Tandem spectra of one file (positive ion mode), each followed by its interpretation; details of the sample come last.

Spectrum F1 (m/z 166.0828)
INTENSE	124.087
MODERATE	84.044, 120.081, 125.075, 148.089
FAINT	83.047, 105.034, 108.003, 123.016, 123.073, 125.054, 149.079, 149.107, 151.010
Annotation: By mass alone: 84.044 C4H6NO+. No confident formula. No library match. Elutes at 523 s.

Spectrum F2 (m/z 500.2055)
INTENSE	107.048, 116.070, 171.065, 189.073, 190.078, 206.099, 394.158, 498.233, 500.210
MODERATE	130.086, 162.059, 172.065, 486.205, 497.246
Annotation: By mass alone: 116.070 C5H10NO2+. No confident formula. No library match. Elutes at 153 s.

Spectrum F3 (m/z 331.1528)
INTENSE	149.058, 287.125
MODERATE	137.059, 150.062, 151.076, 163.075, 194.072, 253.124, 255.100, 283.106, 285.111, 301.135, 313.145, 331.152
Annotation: C19H23O5+; most likely C19H22O5 as [M+H]+. No structure assigned. Elutes at 195 s.

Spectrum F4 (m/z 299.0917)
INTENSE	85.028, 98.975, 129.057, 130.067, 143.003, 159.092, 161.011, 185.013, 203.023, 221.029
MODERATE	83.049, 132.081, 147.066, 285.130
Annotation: By mass alone: 159.092 C10H11N2+, 132.081 C9H10N+. No confident formula. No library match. Elutes at 140 s.

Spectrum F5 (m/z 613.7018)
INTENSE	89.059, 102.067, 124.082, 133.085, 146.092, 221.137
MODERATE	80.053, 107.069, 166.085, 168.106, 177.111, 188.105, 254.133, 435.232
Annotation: By mass alone: 107.069 C4H11O3+, 89.059 C4H9O2+. No confident formula. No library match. Elutes at 260 s.

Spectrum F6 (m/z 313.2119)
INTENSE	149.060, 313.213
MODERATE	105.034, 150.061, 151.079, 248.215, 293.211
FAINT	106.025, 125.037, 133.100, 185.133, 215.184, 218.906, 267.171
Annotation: Ion formula probably C16H29N2O4+. Estimated probability 0.55. Elutes at 336 s.
Peak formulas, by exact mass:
- 313.213 C16H29N2O4+ precursor
- 267.171 C14H23N2O3+ (loss of C2H6O)
- 149.060 C9H9O2+ (loss of C7H20N2O2)
- 105.034 C7H5O+

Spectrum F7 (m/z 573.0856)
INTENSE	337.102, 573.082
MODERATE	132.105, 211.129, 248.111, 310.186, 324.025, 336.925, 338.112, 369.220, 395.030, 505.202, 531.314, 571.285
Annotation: The ion is C24H22NaO15+. A better scan would help confirm this. Elutes at 174 s.

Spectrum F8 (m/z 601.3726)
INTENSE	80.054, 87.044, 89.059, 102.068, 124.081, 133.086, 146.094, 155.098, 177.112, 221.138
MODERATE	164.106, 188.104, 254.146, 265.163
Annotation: By mass alone: 89.059 C4H9O2+, 87.044 C4H7O2+. No confident formula. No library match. Elutes at 259 s.

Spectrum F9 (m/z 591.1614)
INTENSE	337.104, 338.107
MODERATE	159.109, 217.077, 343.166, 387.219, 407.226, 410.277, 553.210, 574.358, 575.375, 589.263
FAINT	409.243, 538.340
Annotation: Candidate ion formulas, none certain: C31H31N2O6S2+, score 0.12. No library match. Elutes at 200 s.

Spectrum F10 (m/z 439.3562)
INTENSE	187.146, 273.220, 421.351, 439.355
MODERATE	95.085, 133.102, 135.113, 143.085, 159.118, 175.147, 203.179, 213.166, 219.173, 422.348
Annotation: The ion is C30H47O2+. Elutes at 288 s.

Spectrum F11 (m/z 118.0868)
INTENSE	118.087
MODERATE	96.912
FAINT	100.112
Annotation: Ion formula probably C5H12NO2+. A better scan would help confirm this. Elutes at 403 s.

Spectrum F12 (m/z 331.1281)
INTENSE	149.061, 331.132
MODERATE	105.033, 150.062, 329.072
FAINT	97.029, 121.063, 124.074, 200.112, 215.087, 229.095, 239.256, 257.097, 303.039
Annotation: Ion formula probably C17H19N2O5+. Estimated probability 0.51. Elutes at 175 s.
Peak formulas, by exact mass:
- 331.132 C17H19N2O5+ precursor
- 149.061 C9H9O2+ (loss of C8H10N2O3)
- 105.033 C7H5O+

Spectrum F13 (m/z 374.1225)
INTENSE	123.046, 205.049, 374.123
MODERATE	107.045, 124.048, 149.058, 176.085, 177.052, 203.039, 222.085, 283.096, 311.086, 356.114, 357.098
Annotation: Neutral losses: NH3 to 357.098, H2O to 356.114. No confident formula. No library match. Elutes at 144 s.

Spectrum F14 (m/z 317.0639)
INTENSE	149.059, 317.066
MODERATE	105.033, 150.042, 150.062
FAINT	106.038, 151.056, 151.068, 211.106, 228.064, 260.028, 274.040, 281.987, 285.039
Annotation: Ion formula probably C16H13O7+. A better scan would help confirm this. Estimated probability 0.84. Elutes at 243 s.
Peak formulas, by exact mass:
- 317.066 C16H13O7+ precursor
- 285.039 C15H9O6+ (loss of CH4O)
- 149.059 C9H9O2+ (loss of C7H4O5)
- 105.033 C7H5O+

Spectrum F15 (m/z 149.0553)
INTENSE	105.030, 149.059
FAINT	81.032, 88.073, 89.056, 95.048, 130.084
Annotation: Candidate ion formulas, none certain: C4H9N2O4+, score 0.17. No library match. Elutes at 242 s.

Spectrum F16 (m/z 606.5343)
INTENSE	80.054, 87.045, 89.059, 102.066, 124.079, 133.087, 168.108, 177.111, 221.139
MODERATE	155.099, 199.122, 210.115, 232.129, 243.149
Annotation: By mass alone: 133.087 C6H13O3+, 89.059 C4H9O2+, 87.045 C4H7O2+. No confident formula. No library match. Elutes at 259 s.

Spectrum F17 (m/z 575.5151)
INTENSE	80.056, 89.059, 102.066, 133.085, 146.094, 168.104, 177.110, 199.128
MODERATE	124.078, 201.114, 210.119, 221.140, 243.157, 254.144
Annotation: By mass alone: 89.059 C4H9O2+. No confident formula. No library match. Elutes at 258 s.

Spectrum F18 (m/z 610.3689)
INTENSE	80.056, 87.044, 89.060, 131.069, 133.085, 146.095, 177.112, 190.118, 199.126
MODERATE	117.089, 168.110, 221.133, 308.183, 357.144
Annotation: By mass alone: 89.060 C4H9O2+, 87.044 C4H7O2+. No confident formula. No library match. Elutes at 253 s.

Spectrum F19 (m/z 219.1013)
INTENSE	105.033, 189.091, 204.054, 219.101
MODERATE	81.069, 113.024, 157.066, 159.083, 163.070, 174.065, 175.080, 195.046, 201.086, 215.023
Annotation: The ion is C13H15O3+. Elutes at 171 s.

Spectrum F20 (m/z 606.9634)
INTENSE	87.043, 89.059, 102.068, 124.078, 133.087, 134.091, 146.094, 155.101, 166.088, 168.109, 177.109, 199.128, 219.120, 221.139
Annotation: By mass alone: 89.059 C4H9O2+, 87.043 C4H7O2+. No confident formula. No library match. Elutes at 252 s.

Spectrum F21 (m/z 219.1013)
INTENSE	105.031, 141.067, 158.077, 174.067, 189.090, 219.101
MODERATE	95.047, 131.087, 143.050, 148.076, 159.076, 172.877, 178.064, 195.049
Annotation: The ion is C13H15O3+. Elutes at 192 s.

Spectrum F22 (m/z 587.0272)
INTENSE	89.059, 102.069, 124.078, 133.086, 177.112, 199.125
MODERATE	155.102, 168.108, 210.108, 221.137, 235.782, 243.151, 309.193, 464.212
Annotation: By mass alone: 89.059 C4H9O2+. No confident formula. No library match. Elutes at 259 s.

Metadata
Species: Homo sapiens
Instrument: impact
Preparation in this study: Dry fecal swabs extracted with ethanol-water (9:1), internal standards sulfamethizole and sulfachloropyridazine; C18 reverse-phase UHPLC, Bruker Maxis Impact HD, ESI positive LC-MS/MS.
This injection: material: feces; time: day 18; clinical group: healthy; method: C18 reverse phase, ESI positive, Maxis Impact HD; extract: ethanol-water (9:1)
Data set: Malawi Legume Study
